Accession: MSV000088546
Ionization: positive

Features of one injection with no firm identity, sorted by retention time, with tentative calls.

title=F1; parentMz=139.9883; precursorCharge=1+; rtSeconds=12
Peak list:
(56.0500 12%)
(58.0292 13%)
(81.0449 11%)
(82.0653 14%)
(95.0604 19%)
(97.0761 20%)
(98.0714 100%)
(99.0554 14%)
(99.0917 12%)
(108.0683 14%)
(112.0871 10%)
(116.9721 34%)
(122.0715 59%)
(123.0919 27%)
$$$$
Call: Unassigned.

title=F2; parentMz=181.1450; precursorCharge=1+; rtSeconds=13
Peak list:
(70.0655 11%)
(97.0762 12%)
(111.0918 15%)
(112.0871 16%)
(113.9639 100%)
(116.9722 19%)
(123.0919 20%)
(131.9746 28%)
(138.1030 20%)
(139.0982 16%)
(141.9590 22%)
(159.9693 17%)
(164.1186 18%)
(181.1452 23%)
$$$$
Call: Best ion formula, uncertain: C9H17N4+. This spectrum alone may not be enough to confirm it. Much of the strong signal is not assigned to this ion.

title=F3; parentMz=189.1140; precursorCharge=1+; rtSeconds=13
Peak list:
(66.0342 13%) [C4H4N+]
(67.0294 70%) [C3H3N2+]
(107.0605 67%) [C6H7N2+ (C4H6N2 lost)]
(123.9647 10%)
(124.0872 11%) [C6H10N3+ (C4H3N lost)]
(125.9804 10%)
(148.0873 74%) [C8H10N3+ (C2H3N lost)]
(148.9963 41%)
(149.0137 21%)
(149.0824 100%) [C7H9N4+ (C3H4 lost)]
(167.0068 53%)
(167.0242 22%)
(177.0026 10%)
(189.1139 41%) [precursor]
$$$$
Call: Best ion formula, uncertain: C10H13N4+. (p = 0.69)

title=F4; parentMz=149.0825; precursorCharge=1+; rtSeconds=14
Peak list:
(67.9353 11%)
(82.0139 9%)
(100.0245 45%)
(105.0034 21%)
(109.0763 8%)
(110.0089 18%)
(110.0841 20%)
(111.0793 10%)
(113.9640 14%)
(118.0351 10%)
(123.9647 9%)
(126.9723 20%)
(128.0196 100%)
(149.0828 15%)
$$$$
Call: Ion formula C7H9N4+; adduct and structure open. A better scan would help confirm this. Much of the strong signal is not assigned to this ion.

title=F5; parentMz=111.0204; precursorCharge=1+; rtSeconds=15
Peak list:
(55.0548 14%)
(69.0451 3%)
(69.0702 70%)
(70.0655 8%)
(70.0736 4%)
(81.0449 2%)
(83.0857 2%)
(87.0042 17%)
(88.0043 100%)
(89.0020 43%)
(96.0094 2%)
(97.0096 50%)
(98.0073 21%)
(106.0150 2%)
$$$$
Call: Unassigned.

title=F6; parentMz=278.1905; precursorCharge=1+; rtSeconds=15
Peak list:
(84.0809 9%) [C5H10N+]
(91.0543 45%) [C7H7+]
(92.0495 13%) [C6H6N+]
(105.0701 34%) [C8H9+]
(108.0445 19%)
(117.0701 33%) [C9H9+]
(124.0873 44%)
(155.0857 9%) [C12H11+]
(156.0116 37%)
(191.0860 15%) [C15H11+ (C5H13N lost)]
(204.0441 84%)
(233.1326 45%) [C18H17+ (C2H7N lost)]
(234.1359 8%)
(278.1905 100%) [precursor]
$$$$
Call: Ion formula C20H24N+; adduct and structure open. Class: Dibenzocycloheptenes. (p = 0.94)

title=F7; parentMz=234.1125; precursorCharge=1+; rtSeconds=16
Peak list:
(91.0543 3%) [C7H7+]
(101.0598 7%) [C5H9O2+]
(148.0760 5%) [C9H10NO+ (C4H6O2 lost)]
(151.0328 2%)
(161.0824 6%)
(174.0919 6%) [C11H12NO+ (C2H4O2 lost)]
(176.0713 3%) [C10H10NO2+ (C3H6O lost)]
(176.1074 10%) [C11H14NO+ (C2H2O2 lost)]
(193.1090 13%)
(202.0866 7%) [C12H12NO2+ (CH4O lost)]
(204.1023 35%) [C12H14NO2+ (CH2O lost)]
(205.1057 4%)
(206.1176 7%) [C12H16NO2+ (CO lost)]
(234.1127 100%) [precursor]
$$$$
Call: Best ion formula, uncertain: C13H16NO3+. (p = 0.89)

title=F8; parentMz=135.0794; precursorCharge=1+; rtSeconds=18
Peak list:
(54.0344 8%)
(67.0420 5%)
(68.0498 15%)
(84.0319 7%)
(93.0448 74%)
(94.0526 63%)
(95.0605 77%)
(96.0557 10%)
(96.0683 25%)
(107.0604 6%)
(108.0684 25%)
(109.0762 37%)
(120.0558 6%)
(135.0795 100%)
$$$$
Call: Mass differences fit HCN to 108.0684.
